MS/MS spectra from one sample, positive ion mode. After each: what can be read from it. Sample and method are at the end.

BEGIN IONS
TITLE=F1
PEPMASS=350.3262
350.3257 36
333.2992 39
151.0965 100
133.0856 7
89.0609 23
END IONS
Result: Neutral losses: NH3 to 333.2992. Fragments: 333.2992 C19H41O4+, 151.0965 C6H15O4+. Tentatively 2-[2-(2-tridecoxyethoxy)ethoxy]ethanol, CCCCCCCCCCCCCOCCOCCOCCO or a related isomer (C19H40O4, [M+NH4]+). Class: Organooxygen compounds. Eluted at 2.2 min.
Chance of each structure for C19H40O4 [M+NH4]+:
  2-[2-(2-tridecoxyethoxy)ethoxy]ethanol, CCCCCCCCCCCCCOCCOCCOCCO 51%
  something else 49%

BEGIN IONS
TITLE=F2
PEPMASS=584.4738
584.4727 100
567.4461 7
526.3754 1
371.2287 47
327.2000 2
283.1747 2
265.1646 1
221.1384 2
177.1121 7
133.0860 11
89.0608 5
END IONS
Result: Neutral losses: NH3 to 567.4461. Fragments: 371.2287 C16H35O9+, 133.0860 C6H13O3+. Tentatively CCCCCCCCCCCCCCOCCOCCOCCOCCOCCOCCOCCOCCO or a related isomer (C30H62O9, [M+NH4]+). Class: Organooxygen compounds. Eluted at 2.3 min.
Chance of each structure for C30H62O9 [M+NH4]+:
  CCCCCCCCCCCCCCOCCOCCOCCOCCOCCOCCOCCOCCO 39%
  CCCCCCCCCCCCC(C)OCCOCCOCCOCCOCCOCCOCCOCCO (in silico) 5%
  something else 56%

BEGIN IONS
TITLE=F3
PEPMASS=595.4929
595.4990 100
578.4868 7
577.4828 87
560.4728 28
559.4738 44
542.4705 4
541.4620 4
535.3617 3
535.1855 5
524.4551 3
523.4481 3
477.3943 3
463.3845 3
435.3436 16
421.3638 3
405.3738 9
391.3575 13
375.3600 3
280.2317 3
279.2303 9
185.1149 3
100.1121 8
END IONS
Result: Neutral losses: H2O to 577.4828, 2 H2O to 559.4738. Low-mass fragments fit 100.1121 C6H14N+. No formula scored well. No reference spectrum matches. Eluted at 2.3 min.

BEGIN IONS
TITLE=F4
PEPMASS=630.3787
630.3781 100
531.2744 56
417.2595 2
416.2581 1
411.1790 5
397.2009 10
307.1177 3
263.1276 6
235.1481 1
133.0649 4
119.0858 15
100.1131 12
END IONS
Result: Low-mass fragments fit 119.0858 C9H11+, 100.1131 C6H14N+. Ranked ion formulas (unconfirmed): C32H57NO9P+ (score 0.45, explains 90%); C39H52NO6+ (score 0.11, explains 91%). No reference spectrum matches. Eluted at 2.3 min.

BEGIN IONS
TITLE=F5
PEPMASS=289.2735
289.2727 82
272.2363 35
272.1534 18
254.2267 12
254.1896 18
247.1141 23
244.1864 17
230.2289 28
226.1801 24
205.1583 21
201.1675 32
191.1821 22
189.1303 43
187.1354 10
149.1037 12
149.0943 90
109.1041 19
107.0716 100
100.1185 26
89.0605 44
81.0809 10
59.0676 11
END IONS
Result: Best ion formula, uncertain: C17H37O3+. This scan alone may not settle the call. Eluted at 2.3 min.

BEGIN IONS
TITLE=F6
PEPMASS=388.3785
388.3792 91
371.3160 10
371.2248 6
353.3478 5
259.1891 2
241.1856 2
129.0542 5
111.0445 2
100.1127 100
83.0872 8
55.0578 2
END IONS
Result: Best ion formula, uncertain: C23H50NO3+. Eluted at 2.3 min.

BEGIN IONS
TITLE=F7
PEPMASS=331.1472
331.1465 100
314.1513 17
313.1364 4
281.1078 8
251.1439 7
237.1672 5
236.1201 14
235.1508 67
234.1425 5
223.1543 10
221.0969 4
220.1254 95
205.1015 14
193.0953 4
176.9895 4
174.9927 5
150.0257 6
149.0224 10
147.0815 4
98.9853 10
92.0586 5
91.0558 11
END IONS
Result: Ranked ion formulas (unconfirmed): C18H20FN2O3+ (score 0.47, explains 66%). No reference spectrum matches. Eluted at 2.4 min.

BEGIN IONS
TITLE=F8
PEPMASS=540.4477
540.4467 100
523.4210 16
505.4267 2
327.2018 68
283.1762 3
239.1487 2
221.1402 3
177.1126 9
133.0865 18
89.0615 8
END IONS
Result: Neutral losses: NH3 to 523.4210. Peaks explained: 523.4210 C28H59O8+, 327.2018 C14H31O8+, 283.1762 C12H27O7+. Likely formula C28H58O8 ([M+NH4]+, ion C28H62NO8+). Eluted at 2.4 min.
Chance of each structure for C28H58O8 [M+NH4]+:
  CCCCCCCCCCCCCCOCCOCCOCCOCCOCCOCCOCCO 26%
  CCCCCCCCCCCCC(C)OCCOCCOCCOCCOCCOCCOCCO (in silico) 6%
  something else 68%

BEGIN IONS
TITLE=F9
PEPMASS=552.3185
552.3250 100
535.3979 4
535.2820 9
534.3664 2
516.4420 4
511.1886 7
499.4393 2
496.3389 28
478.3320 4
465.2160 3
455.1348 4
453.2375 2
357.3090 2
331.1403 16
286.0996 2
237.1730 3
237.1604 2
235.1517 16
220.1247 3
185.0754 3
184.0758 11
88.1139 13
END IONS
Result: No formula scored well. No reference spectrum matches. Eluted at 2.4 min.

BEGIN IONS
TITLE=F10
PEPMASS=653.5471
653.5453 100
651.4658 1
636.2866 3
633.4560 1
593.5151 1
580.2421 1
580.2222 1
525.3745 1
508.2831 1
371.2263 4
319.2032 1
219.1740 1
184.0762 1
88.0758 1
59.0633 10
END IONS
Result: Ion formula C38H73N2O6+; adduct and structure open. Another ion of the same compound would help confirm this. Eluted at 2.4 min.

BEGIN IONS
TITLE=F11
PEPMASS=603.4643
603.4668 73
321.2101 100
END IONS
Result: Ranked ion formulas (unconfirmed): C34H67O6S+ (score 0.10, explains 72%). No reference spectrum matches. Eluted at 2.4 min.

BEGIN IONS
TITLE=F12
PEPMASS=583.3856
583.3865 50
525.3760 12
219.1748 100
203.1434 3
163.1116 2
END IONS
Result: Best ion formula, uncertain: C33H51N4O5+. Eluted at 2.5 min.
Chance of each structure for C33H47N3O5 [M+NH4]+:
  CC(C)(C)c1cc(Cn2c(=O)[nH]c(=O)n(Cc3cc(C(C)(C)C)c(O)c(C(C)(C)C)c3)c2=O)cc(C(C)(C)C)c1O 46%
  something else 54%

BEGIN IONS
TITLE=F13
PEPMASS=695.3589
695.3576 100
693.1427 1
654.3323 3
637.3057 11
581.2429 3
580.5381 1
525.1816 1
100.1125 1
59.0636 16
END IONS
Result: Best ion formula, uncertain: C35H57N2O8P2+. Another ion of the same compound would help confirm this. Eluted at 2.5 min.

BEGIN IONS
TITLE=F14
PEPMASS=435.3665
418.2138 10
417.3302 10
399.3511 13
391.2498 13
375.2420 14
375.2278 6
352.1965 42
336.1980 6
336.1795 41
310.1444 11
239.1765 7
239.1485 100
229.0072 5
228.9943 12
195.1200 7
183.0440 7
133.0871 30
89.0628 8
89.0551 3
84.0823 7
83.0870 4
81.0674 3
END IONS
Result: Ion formula C24H51O6+; adduct and structure open. This scan alone may not settle the call. Eluted at 2.5 min.

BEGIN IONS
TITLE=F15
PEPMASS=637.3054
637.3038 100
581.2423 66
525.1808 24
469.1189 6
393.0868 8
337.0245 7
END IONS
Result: Neutral losses: C4H8 to 581.2423. Best ion formula, uncertain: C33H51O8P2+. Another ion of the same compound would help confirm this. Eluted at 2.5 min.

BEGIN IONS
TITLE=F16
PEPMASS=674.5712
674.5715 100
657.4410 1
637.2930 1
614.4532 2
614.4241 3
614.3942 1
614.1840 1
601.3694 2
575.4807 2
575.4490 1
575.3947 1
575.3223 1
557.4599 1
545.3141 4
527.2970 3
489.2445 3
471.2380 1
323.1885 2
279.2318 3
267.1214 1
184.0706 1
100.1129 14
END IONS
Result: Best ion formula, uncertain: C42H76NO5+. This scan alone may not settle the call. Eluted at 2.5 min.

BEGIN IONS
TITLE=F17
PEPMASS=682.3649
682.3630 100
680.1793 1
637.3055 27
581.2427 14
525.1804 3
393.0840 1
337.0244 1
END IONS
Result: Neutral losses: C2H7N to 637.3055. Ranked ion formulas (unconfirmed): C31H56NO15+ (score 0.38, explains 86%). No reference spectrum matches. Eluted at 2.6 min.

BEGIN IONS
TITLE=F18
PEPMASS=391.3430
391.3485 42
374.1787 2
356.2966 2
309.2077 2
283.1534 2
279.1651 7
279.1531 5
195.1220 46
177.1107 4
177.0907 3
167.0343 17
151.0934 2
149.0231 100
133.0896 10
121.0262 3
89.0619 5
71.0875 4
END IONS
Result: Ion formula C22H47O5+; adduct and structure open. This scan alone may not settle the call. Eluted at 2.6 min.

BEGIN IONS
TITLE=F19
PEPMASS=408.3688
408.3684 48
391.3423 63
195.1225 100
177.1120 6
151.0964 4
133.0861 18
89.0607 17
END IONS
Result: Neutral losses: NH3 to 391.3423. Peaks explained: 391.3423 C22H47O5+, 195.1225 C8H19O5+, 151.0964 C6H15O4+. Tentatively 2-[2-[2-(2-tetradecoxyethoxy)ethoxy]ethoxy]ethanol, CCCCCCCCCCCCCCOCCOCCOCCOCCO or a related isomer (C22H46O5, [M+NH4]+). Class: Organooxygen compounds. Eluted at 2.6 min.
Chance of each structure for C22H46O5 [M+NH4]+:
  2-[2-[2-(2-tetradecoxyethoxy)ethoxy]ethoxy]ethanol, CCCCCCCCCCCCCCOCCOCCOCCOCCO 51%
  something else 49%

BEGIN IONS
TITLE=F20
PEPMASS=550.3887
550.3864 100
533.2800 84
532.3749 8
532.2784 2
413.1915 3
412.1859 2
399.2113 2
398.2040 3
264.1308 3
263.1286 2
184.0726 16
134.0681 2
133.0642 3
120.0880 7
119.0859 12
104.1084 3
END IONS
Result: Main product ions: 532.3749 C28H55NO6P+, 184.0726 C5H15NO4P+, 119.0859 C9H11+. Ion formula C28H57NO7P+; adduct and structure open. Eluted at 2.6 min.

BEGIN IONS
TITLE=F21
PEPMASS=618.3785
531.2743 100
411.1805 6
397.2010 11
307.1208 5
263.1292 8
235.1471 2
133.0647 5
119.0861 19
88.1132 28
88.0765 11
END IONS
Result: Best ion formula, uncertain: C29H58NNaO9P+. Another ion of the same compound would help confirm this. Eluted at 2.6 min.

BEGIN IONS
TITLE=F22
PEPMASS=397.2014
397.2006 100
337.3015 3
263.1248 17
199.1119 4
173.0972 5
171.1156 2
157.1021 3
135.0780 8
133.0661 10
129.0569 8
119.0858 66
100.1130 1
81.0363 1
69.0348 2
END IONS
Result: Ion formula C24H29O5+; adduct and structure open. This scan alone may not settle the call. Eluted at 2.6 min.

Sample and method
Sample: method: reversed-phase LC-MS, positive mode, QTOF; run type: pooled QC
Project: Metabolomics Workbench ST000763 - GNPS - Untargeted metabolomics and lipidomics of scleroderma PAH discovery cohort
Tags: Metabolomics Workbench, ST000763, MS analysis
